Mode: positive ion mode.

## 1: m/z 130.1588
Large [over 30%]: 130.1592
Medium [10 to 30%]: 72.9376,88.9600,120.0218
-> Composition C8H20N+; not identified further. Eluted at 1.6 min.

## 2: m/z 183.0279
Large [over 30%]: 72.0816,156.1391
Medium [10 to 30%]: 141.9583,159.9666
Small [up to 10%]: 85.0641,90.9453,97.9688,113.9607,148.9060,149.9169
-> No confident match or formula. Eluted at 3.1 min.

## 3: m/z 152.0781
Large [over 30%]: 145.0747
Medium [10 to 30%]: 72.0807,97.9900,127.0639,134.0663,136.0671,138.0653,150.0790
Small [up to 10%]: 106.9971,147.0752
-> Losses from the precursor: H2O to 134.0663. Low-mass fragments fit 72.0807 C4H10N+. Eluted at 3.2 min.

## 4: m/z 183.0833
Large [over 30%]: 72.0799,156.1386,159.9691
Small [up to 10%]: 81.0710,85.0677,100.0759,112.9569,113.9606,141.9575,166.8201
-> Low-mass fragments fit 81.0710 C6H9+. Eluted at 3.3 min.

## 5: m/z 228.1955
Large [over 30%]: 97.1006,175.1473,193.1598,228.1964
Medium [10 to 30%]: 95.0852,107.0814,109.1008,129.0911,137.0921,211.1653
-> Composition C13H26NO2+; not identified further. This scan alone may not settle the call. Eluted at 4.4 min.

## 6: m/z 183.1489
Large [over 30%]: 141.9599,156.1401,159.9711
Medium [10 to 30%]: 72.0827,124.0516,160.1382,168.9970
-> Tentative composition C10H19N2O+. This spectrum alone may not be enough to confirm it. Much of the strong signal is not assigned to this ion. Eluted at 5.0 min.

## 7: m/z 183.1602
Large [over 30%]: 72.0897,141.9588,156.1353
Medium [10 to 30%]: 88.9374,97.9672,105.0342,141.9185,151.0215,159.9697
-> C9H19N4+; most likely C9H18N4 as [M+H]+. No structure assigned. Much of the strong signal is not assigned to this ion. Eluted at 5.0 min.

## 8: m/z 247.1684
Large [over 30%]: 124.0872 [C6H10N3+]
Medium [10 to 30%]: 107.0610 [C6H7N2+],148.0872 [C8H10N3+ loss of C4H9N3],165.1121 [C8H13N4+ loss of C4H6N2]
-> Tentative composition C12H19N6+. Estimated probability 0.74. Eluted at 5.6 min.

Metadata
Instrument: Maxis II qTOF
Run type: blank
Method: Maxis II qTOF
Title: Rosmarinus officinalis - Rosemary plant - 3D molecular cartography
Keywords: Rosmary, 3d molecular cartography
